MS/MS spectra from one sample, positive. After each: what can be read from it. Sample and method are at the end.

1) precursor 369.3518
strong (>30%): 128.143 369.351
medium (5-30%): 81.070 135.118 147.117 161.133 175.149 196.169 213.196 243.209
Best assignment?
Ion formula probably C27H45+. This spectrum alone may not be enough to confirm it.

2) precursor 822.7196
strong (>30%): 264.269 [C18H34N+] 292.300 [C20H38N+]
medium (5-30%): 252.269 [C17H34N+] 282.280 [C18H36NO+] 642.652 660.661 822.711 [C50H96NO7+ (precursor)]
weak (<5%): 139.970 189.911 644.662
Identity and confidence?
A weak lead: HexCer 44:1;O2, C50H97NO8, [M+H-H2O]+. Another ion of the same compound would help confirm this.

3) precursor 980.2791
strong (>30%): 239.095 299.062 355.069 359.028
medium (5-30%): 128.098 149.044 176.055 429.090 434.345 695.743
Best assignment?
Reads as siloxane background ion.

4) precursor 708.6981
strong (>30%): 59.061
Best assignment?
Formula candidates: C44H90N3O3+ (score 0.09, explains 68%). Small ions: 59.061 C2H7N2+.

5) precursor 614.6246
strong (>30%): 264.269 [C18H34N+]
weak (<5%): 614.622 [C42H80NO+ (precursor)]
Annotation?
A weak lead: Cer 42:1;O2, C42H83NO3, [M+H-2H2O]+. Another ion of the same compound would help confirm this.

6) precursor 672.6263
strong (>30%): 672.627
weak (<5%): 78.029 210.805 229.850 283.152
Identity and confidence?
The ion is C42H83NNaO3+. Another ion of the same compound would help confirm this.

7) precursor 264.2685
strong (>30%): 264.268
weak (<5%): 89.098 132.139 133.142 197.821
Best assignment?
The ion is C18H34N+. Possibly formed in the source.

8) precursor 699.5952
strong (>30%): 71.086 [C5H11+] 85.101 [C6H13+] 105.001 [C3H5O2S+]
medium (5-30%): 57.070 [C4H9+] 97.101 [C7H13+] 111.117 [C8H15+] 225.800 361.299 429.303 [C24H45O4S+] 550.100
What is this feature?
Ion C42H83O5S+, likely [M+H]+ of C42H82O5S; structure open. Likely class: Carboxylic acids and derivatives.
Candidates for C42H82O5S [M+H]+, with the chance of each: 0.30 octadecyl 3-(3-octadecoxy-3-oxopropyl)sulfinylpropanoate, CCCCCCCCCCCCCCCCCCOC(=O)CCS(=O)CCC(=O)OCCCCCCCCCCCCCCCCCC; 0.03 CC(C)CCCCCCCCCCCCCCCOC(=O)CC[S+]([O-])CCC(=O)OCCCCCCCCCCCCCCCC(C)C (in silico); 0.67 none of these

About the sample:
Sample origin: Homo sapiens
Instrument: Thermo Q Exactive Orbitrap
Material: prostate cancer cells
Extract: butanol-methanol 1:1
Strain: 22Rv1
Genotype: THEM6 knockout 1 (CRISPR)
Sample metadata: condition: 22rv1_T6_KO1; chromatography: Reversed phase; Acquity CSH C18 (100 x 2.1mm, 1.7um)
Title: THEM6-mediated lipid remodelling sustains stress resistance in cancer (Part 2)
